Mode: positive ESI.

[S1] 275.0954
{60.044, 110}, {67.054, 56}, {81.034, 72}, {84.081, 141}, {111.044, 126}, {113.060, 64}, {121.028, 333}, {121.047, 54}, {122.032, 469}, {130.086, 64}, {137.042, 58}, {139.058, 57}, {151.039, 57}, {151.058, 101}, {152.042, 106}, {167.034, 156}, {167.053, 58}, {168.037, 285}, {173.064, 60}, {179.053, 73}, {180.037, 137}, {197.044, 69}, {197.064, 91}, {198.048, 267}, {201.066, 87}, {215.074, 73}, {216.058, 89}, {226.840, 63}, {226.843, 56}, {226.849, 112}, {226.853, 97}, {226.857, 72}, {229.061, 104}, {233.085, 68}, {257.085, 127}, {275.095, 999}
The ion is C11H16NO7+. What was isolated is the M+1 isotope of that ion. Collision energy 30.

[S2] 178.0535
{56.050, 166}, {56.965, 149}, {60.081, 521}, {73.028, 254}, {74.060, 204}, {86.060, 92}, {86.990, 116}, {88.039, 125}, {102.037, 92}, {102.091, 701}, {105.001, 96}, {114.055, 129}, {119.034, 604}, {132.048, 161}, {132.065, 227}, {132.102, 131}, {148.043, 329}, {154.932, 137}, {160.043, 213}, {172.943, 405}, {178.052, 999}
Losses from the precursor: H2O to 160.043, CH2O to 148.043, CH2O2 to 132.048, C3H9NO2 to 86.990. Low-mass fragments fit 132.065 C5H10NO3+, 114.055 C5H8NO2+, 102.091 C5H12NO+, 88.039 C3H6NO2+, 86.060 C4H8NO+, 74.060 C3H8NO+, 73.028 C3H5O2+, 60.081 C3H10N+, 56.050 C3H6N+. Formula: undetermined. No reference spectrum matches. Collision energy 30.

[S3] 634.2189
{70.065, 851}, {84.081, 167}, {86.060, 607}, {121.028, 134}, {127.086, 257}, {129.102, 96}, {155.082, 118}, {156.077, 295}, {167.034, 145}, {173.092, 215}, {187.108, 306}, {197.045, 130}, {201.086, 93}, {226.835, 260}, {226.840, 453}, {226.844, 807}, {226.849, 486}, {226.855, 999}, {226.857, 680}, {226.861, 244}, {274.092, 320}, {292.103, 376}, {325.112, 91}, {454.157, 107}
The ion is C23H40NO19+. Collision energy 30.
